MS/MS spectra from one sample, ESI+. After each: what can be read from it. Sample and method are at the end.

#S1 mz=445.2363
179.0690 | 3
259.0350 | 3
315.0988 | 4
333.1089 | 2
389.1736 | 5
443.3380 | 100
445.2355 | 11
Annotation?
Best ion formula, uncertain: C20H39NaO7P+. This scan alone may not settle the call. Much of the strong signal is not assigned to this ion. Retention 448 s.

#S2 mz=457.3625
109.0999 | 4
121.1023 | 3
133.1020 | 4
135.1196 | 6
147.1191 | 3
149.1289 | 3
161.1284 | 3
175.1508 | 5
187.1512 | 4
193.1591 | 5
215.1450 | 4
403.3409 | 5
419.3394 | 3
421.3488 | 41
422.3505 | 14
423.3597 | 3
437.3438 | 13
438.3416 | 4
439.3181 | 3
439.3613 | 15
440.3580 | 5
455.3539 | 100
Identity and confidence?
Best ion formula, uncertain: C30H47O3+. The selected precursor is its M+2 isotope peak. (p = 0.64). Retention 482 s.

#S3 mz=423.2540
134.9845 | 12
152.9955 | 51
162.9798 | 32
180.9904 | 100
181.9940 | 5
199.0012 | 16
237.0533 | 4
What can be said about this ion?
[M+H]+ of C20H39O7P; best candidate, uncertain: dibutyl 2-dibutoxyphosphorylbutanedioate, CCCCOC(=O)CC(C(=O)OCCCC)P(=O)(OCCCC)OCCCC. This scan alone may not settle the call. (p = 0.57). Retention 449 s.
Structure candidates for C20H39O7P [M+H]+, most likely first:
  57% dibutyl 2-dibutoxyphosphorylbutanedioate, CCCCOC(=O)CC(C(=O)OCCCC)P(=O)(OCCCC)OCCCC
  43% something else
Annotated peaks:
  134.9845 C3H4O4P+
  152.9955 C3H6O5P+
  162.9798 C4H4O5P+
  180.9904 C4H6O6P+
  237.0533 C8H14O6P+

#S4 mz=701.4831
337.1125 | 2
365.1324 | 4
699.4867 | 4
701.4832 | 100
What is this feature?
Best ion formula, uncertain: C36H70NaO11+. This scan alone may not settle the call. Retention 507 s.

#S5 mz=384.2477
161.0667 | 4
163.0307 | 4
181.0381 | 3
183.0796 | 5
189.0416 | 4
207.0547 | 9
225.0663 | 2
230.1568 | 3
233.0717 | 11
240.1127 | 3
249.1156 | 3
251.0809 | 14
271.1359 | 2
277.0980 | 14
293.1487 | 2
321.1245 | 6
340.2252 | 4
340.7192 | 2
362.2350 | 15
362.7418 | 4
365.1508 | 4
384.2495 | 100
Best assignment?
Likely calcium adduct ion: CaC16H39N3O3Na+. (p = 0.54). Retention 444 s.

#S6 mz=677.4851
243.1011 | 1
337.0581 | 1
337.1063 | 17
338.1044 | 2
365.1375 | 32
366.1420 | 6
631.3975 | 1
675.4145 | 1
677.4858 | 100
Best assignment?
Best ion formula, uncertain: C34H70NaO11+. Another ion of the same compound would help confirm this. Retention 467 s.

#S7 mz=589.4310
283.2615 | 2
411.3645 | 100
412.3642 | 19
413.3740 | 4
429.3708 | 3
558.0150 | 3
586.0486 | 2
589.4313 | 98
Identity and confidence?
Best ion formula, uncertain: C30H62NaO9+. Another ion of the same compound would help confirm this. (p = 0.64). Retention 485 s.

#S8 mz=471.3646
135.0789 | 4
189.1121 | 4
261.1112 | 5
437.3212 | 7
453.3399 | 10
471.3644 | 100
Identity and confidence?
Best ion formula, uncertain: C29H47N2O3+. This scan alone may not settle the call. Retention 476 s.

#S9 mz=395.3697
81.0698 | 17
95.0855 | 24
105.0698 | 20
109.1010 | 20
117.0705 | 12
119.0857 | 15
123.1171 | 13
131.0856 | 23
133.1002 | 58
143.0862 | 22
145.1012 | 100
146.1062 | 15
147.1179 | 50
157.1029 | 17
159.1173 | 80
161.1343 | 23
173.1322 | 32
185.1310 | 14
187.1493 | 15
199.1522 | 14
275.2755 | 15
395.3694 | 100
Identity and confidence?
Best ion formula, uncertain: C29H47+. Class: Steroids and steroid derivatives. (p = 0.88). Retention 466 s.
Structure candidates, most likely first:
  19% Ikshusterol, CCC(CCC(C)C1CCC2C3C(O)C=C4CC(O)CCC4(C)C3CCC12C)C(C)C as [M+H-2H2O]+
  4% Stigmast-4-ene-3,6-diol, CCC(CCC(C)C1CCC2C3CC(O)C4=CC(O)CCC4(C)C3CCC12C)C(C)C as [M+H-2H2O]+
  4% CCC(CCC(C)C1CCC2C3C=CC4=CC=CCC4(C)C3CCC12C)C(C)C as [M+H]+
  73% something else
Annotated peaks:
  81.0698 C6H9+
  95.0855 C7H11+
  105.0698 C8H9+
  109.1010 C8H13+
  117.0705 C9H9+
  119.0857 C9H11+
  123.1171 C9H15+
  131.0856 C10H11+
  133.1002 C10H13+
  143.0862 C11H11+
  145.1012 C11H13+
  147.1179 C11H15+
  157.1029 C12H13+
  159.1173 C12H15+
  161.1343 C12H17+
  173.1322 C13H17+
  185.1310 C14H17+
  187.1493 C14H19+
  275.2755 C20H35+
  395.3694 C29H47+ (precursor)

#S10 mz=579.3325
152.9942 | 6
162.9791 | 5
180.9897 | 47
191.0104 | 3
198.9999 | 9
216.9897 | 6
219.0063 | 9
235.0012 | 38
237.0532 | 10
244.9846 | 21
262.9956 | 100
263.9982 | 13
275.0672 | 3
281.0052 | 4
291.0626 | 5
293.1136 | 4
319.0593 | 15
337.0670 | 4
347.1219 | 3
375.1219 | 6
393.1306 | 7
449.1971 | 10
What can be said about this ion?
Likely formula C28H51O10P ([M+H]+, ion C28H52O10P+). This scan alone may not settle the call. (p = 0.76). Retention 494 s.
Structure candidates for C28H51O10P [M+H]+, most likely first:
  13% CCCCOC(=O)CC(C(=O)OCCCC)P(=O)(OCCCC)C(CC(=O)OCCCC)C(=O)OCCCC (in silico)
  87% something else
Annotated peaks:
  152.9942 C3H6O5P+
  162.9791 C4H4O5P+
  180.9897 C4H6O6P+
  198.9999 C4H8O7P+
  216.9897 C7H6O6P+
  244.9846 C8H6O7P+
  293.1136 C12H22O6P+
  393.1306 C16H26O9P+
  449.1971 C20H34O9P+

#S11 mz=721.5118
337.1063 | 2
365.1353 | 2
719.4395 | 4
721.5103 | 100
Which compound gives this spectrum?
Best ion formula, uncertain: C36H74NaO12+. Another ion of the same compound would help confirm this. Retention 470 s.

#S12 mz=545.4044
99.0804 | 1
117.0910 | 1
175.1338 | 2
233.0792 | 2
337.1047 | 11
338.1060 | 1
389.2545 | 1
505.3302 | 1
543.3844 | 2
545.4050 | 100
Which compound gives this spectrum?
Best ion formula, uncertain: C28H58NaO8+. Another ion of the same compound would help confirm this. Retention 474 s.

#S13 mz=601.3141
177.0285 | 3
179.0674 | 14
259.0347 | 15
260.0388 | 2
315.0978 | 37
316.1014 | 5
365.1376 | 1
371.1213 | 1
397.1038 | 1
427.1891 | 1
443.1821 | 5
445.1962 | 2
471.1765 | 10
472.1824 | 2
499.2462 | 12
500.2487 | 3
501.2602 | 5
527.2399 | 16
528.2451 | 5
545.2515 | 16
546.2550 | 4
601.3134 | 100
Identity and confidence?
Likely formula C28H51O10P ([M+Na]+, ion C28H51NaO10P+). This scan alone may not settle the call. (p = 0.78). Retention 493 s.
Annotated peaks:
  177.0285 C4H11NaO4P+
  179.0674 C8H12NaO3+
  443.1821 C19H33NaO8P+
  471.1765 C20H33NaO9P+
  527.2399 C24H41NaO9P+
  545.2515 C24H43NaO10P+
  601.3134 C28H51NaO10P+ (precursor)

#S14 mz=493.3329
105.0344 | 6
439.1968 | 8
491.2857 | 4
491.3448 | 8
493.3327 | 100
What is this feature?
Best ion formula, uncertain: C30H46NaO4+. Another ion of the same compound would help confirm this. Retention 481 s.

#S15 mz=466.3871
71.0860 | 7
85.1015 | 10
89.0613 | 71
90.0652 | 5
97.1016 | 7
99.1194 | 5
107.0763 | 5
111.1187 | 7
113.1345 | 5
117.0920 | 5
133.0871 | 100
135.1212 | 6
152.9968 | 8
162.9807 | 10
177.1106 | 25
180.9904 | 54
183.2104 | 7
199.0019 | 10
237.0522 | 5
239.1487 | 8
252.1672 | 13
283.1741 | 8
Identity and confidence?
Fragments with one fitting formula: 111.1187 C8H15+, 97.1016 C7H13+, 89.0613 C4H9O2+, 85.1015 C6H13+, 71.0860 C5H11+. Often a marker: 89.0613 (polyethylene glycol unit); isomers are possible. Retention 450 s.

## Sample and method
Organism: Homo sapiens
Instrument: maXis
Preparation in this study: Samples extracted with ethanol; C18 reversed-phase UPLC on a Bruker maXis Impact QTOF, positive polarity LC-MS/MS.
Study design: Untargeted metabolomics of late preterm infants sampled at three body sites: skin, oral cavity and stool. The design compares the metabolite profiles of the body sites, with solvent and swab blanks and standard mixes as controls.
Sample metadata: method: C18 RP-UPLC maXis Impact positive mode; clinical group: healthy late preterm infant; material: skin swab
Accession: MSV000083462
